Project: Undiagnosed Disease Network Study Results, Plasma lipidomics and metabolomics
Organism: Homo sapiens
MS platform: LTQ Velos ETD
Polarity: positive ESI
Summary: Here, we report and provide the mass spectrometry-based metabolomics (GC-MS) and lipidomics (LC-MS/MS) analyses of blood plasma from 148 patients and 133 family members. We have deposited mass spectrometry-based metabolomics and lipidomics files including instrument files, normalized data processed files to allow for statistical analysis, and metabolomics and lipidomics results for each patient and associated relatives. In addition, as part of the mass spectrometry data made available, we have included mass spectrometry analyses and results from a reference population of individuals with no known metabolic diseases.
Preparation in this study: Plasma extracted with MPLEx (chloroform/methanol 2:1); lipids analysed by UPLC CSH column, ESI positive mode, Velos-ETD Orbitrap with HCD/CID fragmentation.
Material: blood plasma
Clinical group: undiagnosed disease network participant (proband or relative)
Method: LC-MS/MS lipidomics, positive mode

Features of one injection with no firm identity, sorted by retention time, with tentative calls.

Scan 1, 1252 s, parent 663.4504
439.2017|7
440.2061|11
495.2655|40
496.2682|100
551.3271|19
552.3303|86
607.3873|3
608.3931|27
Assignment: Likely Tris(2,4-di-tert-butylphenyl)phosphate, CC(C)(C)c1ccc(OP(=O)(Oc2ccc(C(C)(C)C)cc2C(C)(C)C)Oc2ccc(C(C)(C)C)cc2C(C)(C)C)c(C(C)(C)C)c1 (C42H63O4P, [M+H]+). Some main peaks are unassigned, so the spectrum may be mixed.

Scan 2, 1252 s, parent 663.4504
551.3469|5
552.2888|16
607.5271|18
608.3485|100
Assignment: Composition C42H64O4P+; not identified further. A better scan would help confirm this. Some main peaks are unassigned, so the spectrum may be mixed.

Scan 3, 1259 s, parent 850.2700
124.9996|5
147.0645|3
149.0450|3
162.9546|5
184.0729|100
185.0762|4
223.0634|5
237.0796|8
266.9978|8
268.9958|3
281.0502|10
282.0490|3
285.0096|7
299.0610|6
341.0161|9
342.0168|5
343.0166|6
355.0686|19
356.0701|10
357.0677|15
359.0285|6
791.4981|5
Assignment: Reads as siloxane background ion. Confidence 0.95.

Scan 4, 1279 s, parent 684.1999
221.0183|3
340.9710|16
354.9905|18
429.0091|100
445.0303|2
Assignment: Reads as siloxane background ion. A better scan would help confirm this. Confidence 0.93.

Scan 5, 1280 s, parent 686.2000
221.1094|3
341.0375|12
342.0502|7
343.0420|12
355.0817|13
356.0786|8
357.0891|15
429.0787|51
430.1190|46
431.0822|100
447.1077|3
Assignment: Reads as siloxane background ion. A better scan would help confirm this. Confidence 0.93.

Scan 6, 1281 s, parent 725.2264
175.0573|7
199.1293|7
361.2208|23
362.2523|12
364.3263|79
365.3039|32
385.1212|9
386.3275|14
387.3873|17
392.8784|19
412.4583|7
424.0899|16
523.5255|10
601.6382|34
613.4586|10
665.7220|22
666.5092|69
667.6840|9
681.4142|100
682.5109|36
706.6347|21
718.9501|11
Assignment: Ion formula probably C33H41O18+. Some main peaks are unassigned, so the spectrum may be mixed.

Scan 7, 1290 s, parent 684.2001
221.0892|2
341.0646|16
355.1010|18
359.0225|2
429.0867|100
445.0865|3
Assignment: Reads as siloxane background ion. A better scan would help confirm this. Confidence 0.93.

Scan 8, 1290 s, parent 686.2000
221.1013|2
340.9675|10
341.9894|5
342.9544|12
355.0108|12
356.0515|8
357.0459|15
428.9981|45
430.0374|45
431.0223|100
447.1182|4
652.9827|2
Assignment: Reads as siloxane background ion. A better scan would help confirm this. Confidence 0.93.

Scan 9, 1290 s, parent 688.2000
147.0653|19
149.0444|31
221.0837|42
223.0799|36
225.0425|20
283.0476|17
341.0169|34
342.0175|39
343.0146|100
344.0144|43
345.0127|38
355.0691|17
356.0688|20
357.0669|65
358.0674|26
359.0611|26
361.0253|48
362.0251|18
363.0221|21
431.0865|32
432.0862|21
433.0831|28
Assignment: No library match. Formula candidates: C36H34NO13+, score 0.31.

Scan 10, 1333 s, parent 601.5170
93.0695|7 C7H9+
95.0851|34 C7H11+
97.1008|10 C7H13+
107.0853|8 C8H11+
109.1009|25 C8H13+
121.1009|17 C9H13+
123.1167|15 C9H15+
133.1011|6 C10H13+
135.1167|15 C10H15+
137.1324|8 C10H17+
147.1166|5 C11H15+
149.1324|10 C11H17+
151.1480|5 C11H19+
161.1324|5 C12H17+
163.1479|6 C12H19+
175.1479|5 C13H19+
245.2258|5 C18H29+
263.2365|16 C18H31O+
265.2523|7 C18H33O+
527.4814|13 C36H63O2+ (loss of C3H6O2)
545.4926|20 C36H65O3+ (loss of C3H4O)
601.5184|100 C39H69O4+ precursor
Assignment: Ion formula probably C39H69O4+. Confidence 0.85.

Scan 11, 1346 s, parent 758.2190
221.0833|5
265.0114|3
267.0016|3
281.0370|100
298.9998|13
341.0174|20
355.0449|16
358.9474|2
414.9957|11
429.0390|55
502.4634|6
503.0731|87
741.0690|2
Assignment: Reads as siloxane background ion. A better scan would help confirm this. Confidence 0.93.

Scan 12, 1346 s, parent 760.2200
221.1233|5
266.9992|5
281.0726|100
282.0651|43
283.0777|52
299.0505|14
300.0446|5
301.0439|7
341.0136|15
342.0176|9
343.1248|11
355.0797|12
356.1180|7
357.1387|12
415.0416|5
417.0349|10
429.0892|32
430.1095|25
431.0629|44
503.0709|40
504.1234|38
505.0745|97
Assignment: Reads as siloxane background ion. A better scan would help confirm this. Confidence 0.93.

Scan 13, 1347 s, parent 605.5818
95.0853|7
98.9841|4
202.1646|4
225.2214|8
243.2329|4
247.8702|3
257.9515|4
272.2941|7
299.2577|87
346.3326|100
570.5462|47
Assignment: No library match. No formula scored well. Losses from the precursor: H2O + NH3 to 570.5462. Small ions: 95.0853 C7H11+.

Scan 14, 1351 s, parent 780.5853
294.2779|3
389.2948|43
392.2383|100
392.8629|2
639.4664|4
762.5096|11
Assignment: Ion formula probably C45H83NO7P+.

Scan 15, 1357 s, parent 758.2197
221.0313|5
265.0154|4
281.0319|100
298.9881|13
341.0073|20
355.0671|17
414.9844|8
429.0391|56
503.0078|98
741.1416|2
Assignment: Reads as siloxane background ion. A better scan would help confirm this. Confidence 0.93.
